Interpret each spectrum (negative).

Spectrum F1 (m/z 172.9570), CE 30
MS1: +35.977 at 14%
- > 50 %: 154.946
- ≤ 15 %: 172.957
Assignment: Reads as inorganic or metal-containing ion. (p = 0.80). RT 615 s.

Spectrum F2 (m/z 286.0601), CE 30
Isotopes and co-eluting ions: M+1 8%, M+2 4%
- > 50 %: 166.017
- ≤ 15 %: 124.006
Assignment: C8H16NO8S-; most likely C8H17NO8S as [M-H]-. No structure assigned. (p = 0.75). RT 615 s.
Peaks: m/z 124.006 C2H6NO3S-; m/z 166.017 C4H8NO4S-
Ranked candidates for C8H17NO8S [M-H]-: O=S(=O)(O)CCNC1OC(CO)C(O)C(O)C1O, p=0.11; O=CC(NCCS(=O)(=O)O)C(O)C(O)C(O)CO (in silico), p=0.06; O=C(CNCCS(=O)(=O)O)C(O)C(O)C(O)CO, p=0.04; other, p=0.79

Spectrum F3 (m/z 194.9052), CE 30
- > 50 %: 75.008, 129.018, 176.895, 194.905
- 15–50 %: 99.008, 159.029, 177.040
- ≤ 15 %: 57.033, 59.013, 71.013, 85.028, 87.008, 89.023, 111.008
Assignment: Losses from the precursor: H2O to 176.895. The spectrum may be mixed. RT 616 s.

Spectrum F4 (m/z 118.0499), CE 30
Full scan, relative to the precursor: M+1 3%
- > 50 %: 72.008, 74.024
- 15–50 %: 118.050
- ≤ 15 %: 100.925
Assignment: Losses from the precursor: C2H6O to 72.008. RT 616 s.

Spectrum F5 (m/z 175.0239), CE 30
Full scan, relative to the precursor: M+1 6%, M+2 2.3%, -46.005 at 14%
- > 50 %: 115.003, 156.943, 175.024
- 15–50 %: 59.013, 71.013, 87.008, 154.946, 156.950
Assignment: Composition C6H7O6-; not identified further. Class: Dihydrofurans. (p = 1.00). RT 617 s.
Peaks: m/z 59.013 C2H3O2-; m/z 71.013 C3H3O2-; m/z 87.008 C3H3O3-; m/z 115.003 C4H3O4-; m/z 175.024 precursor

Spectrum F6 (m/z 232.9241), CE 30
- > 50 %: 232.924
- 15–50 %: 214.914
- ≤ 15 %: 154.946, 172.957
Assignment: Reads as inorganic or metal-containing ion. (p = 0.80). RT 617 s.

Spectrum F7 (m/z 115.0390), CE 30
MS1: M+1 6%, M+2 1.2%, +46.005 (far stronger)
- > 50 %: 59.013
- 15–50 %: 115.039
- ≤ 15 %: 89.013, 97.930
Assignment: C5H7O3-; most likely C5H8O3 as [M-H]-. No structure assigned. (p = 0.89). RT 617 s.
Peaks: m/z 59.013 C2H3O2-; m/z 115.039 precursor
Ranked candidates for C5H8O3 [M-H]-: 5-oxopentanoate, O=CCCCC(=O)O, p=0.25; other, p=0.75

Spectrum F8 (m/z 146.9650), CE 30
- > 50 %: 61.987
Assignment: Reads as inorganic or metal-containing ion. (p = 0.65). RT 618 s.

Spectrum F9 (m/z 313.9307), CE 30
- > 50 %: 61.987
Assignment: Reads as inorganic or metal-containing ion. This scan alone may not settle the call. (p = 0.78). RT 618 s.

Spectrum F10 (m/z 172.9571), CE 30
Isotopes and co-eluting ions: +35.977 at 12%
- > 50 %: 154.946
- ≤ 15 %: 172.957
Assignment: Reads as inorganic or metal-containing ion. (p = 0.80). RT 618 s.

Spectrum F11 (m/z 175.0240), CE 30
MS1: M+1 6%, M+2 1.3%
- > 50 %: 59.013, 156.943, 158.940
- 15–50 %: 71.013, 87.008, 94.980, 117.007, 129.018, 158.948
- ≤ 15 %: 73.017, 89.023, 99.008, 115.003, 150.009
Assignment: Ion formula probably C6H7O6-. Some main peaks are unassigned, so the spectrum may be mixed. RT 619 s.

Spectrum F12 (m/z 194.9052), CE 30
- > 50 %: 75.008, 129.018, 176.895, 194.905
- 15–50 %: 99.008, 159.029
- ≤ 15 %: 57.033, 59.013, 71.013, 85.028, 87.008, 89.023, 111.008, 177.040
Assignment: Losses from the precursor: H2O to 176.895. The spectrum may be mixed. RT 620 s.

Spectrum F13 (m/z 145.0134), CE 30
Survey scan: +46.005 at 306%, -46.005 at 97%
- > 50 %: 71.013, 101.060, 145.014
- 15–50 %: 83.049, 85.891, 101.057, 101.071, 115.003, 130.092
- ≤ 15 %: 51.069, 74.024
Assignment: Ion formula probably C5H5O5-. This scan alone may not settle the call. RT 620 s.

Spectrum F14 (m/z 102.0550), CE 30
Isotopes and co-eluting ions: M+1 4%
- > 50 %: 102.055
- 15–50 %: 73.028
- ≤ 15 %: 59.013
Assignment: C4H8NO2-; most likely C4H9NO2 as [M-H]-. No structure assigned. (p = 0.89). RT 620 s.
Peaks: m/z 59.013 C2H3O2-; m/z 73.028 C3H5O2-; m/z 102.055 precursor
Ranked candidates for C4H9NO2 [M-H]-: 3-aminoisobutanoic acid, CC(CN)C(=O)O, p=0.14; other, p=0.86

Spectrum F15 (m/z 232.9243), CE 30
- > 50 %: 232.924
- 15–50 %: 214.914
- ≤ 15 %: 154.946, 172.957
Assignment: Reads as inorganic or metal-containing ion. (p = 0.80). RT 621 s.

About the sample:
Organism or sample type: Mus musculus
Instrument: Thermo Q Exactive HF-X Orbitrap
Genotype: hepatic Pptc7 knockout
Material: Liver
Treatment: fasting 18 h
Method: HILIC negative mode
Extract: acetonitrile/methanol/water 4/4/2
Study: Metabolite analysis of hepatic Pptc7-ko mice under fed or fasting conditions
